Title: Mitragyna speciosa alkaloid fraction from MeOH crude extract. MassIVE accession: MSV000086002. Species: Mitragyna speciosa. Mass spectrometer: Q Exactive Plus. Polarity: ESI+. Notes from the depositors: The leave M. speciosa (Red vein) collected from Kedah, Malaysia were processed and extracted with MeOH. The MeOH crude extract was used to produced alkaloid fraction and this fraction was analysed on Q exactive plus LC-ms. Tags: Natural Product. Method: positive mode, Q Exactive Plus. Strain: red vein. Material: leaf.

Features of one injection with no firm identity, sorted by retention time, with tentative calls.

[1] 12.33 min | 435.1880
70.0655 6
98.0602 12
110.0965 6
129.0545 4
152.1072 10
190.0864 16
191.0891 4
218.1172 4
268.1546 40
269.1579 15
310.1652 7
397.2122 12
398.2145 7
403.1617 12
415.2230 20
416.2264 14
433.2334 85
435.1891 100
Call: Losses from the precursor: CH4O to 403.1617. Ion formula C23H28N2NaO5+; adduct and structure open. Another ion of the same compound would help confirm this.

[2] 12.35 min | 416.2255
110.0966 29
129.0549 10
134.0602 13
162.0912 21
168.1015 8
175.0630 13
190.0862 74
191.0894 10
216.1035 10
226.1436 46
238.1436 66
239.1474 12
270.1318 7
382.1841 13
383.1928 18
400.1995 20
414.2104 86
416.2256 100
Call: By mass alone: 129.0549 C6H9O3+, 110.0966 C7H12N+. Tentative formulas, best first: C24H34NO3S+ (score 0.61, explains 91%). The first would be C24H33NO3S as [M+H]+.

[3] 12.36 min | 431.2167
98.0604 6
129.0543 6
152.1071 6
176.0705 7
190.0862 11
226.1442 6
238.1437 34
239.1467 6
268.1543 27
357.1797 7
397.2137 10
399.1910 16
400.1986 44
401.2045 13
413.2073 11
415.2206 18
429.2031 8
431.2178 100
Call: Losses from the precursor: H2O to 413.2073, CH4O to 399.1910. Tentatively CCC1CN2CCC3(OO)C(=Nc4cccc(OC)c43)C2CC1C(=COC)C(=O)OC or a related isomer (C23H30N2O6, [M+H]+). (p = 0.51).
Possible structures for C23H30N2O6 [M+H]+ (probability): CCC1CN2CCC3(OO)C(=Nc4cccc(OC)c43)C2CC1C(=COC)C(=O)OC, p=0.10; something else, p=0.90

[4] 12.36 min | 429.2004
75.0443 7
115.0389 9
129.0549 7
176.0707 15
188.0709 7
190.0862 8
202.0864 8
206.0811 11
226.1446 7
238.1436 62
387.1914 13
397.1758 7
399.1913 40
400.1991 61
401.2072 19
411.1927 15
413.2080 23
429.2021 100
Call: Losses from the precursor: CO to 401.2072, CH2O to 399.1913, CH4O to 397.1758, C2H2O to 387.1914. Likely formula C23H28N2O6 ([M+H]+, ion C23H29N2O6+). (p = 0.78)

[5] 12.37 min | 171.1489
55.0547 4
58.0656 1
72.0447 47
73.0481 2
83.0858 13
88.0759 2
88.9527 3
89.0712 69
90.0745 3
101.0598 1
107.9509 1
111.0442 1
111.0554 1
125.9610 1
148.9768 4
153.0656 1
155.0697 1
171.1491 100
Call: Likely formula C9H18N2O ([M+H]+, ion C9H19N2O+). (p = 0.89).
Possible structures for C9H18N2O [M+H]+ (probability): 3-Cyclohexyl-1,1-dimethylurea, CN(C)C(=O)NC1CCCCC1, p=0.14; something else, p=0.86

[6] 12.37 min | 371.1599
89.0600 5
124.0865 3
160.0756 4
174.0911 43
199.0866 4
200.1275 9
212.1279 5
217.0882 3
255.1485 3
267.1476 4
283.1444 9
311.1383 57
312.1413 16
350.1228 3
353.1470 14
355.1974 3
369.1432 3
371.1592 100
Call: Losses from the precursor: C2H4O2 to 311.1383. Best ion formula, uncertain: C20H23N2O5+. (p = 0.65)

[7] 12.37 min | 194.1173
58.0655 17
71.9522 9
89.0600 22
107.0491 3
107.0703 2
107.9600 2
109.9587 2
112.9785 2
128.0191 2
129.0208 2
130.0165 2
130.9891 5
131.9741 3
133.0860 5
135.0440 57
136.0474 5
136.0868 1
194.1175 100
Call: Losses from the precursor: C3H9N to 135.0440. Ion formula C11H16NO2+; adduct and structure open. This scan alone may not settle the call. (p = 0.97).
Possible structures (probability): (3-carboxyphenyl)methyl-trimethylazanium, C[N+](C)(C)Cc1cccc(C(=O)O)c1 as [M]+, p=0.20; (4-carboxyphenyl)methyl-trimethylazanium, C[N+](C)(C)Cc1ccc(C(=O)O)cc1 as [M]+, p=0.15; 1,3-Benzodioxolylbutanamine, CCC(N)Cc1ccc2c(c1)OCO2 as [M+H]+, p=0.10; something else, p=0.55

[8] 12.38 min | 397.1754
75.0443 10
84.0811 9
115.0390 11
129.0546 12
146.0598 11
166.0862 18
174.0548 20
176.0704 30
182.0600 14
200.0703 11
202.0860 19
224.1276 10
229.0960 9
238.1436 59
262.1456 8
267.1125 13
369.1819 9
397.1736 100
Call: Losses from the precursor: CO to 369.1819. Likely formula C22H24N2O5 ([M+H]+, ion C22H25N2O5+). (p = 0.83)

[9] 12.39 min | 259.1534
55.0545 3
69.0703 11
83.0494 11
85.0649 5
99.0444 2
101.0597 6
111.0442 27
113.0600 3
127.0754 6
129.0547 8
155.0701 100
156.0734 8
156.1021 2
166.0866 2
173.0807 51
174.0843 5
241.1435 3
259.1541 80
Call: Best ion formula, uncertain: C13H23O5+. The call may need more than this one scan. (p = 0.68)

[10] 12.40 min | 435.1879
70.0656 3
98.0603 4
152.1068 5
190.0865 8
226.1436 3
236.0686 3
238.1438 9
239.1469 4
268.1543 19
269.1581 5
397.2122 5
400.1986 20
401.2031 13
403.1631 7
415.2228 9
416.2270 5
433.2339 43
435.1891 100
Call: Losses from the precursor: CH4O to 403.1631. Ion formula C23H28N2NaO5+; adduct and structure open. Another ion of the same compound would help confirm this.

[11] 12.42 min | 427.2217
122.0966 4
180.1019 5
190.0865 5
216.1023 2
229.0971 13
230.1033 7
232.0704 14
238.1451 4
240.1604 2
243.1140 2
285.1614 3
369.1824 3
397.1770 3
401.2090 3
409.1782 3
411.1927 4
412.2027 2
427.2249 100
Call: By mass alone: 122.0966 C8H12N+.

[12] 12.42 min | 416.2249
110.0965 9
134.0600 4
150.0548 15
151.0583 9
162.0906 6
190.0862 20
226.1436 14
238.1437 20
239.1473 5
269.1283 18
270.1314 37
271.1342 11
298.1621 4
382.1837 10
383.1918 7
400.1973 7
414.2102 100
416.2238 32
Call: By mass alone: 110.0965 C7H12N+. Tentative formulas, best first: C24H34NO3S+ (score 0.41, explains 90%).

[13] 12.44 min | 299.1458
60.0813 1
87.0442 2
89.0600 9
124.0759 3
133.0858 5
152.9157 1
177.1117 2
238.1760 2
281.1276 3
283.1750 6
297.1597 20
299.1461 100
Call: By mass alone: 89.0600 C4H9O2+, 87.0442 C4H7O2+, 60.0813 C3H10N+.

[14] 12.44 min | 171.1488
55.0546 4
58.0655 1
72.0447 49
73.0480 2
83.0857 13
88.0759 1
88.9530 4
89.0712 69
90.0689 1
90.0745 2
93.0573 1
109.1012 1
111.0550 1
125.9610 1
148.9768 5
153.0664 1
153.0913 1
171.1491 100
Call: Likely formula C9H18N2O ([M+H]+, ion C9H19N2O+). (p = 0.89).
Possible structures for C9H18N2O [M+H]+ (probability): 3-Cyclohexyl-1,1-dimethylurea, CN(C)C(=O)NC1CCCCC1, p=0.14; something else, p=0.86

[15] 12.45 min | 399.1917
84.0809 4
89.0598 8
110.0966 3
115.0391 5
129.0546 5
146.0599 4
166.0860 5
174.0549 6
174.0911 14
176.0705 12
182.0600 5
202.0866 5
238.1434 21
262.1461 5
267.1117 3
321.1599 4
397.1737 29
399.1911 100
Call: Likely formula C22H26N2O5 ([M+H]+, ion C22H27N2O5+). This scan alone may not settle the call. (p = 0.89)
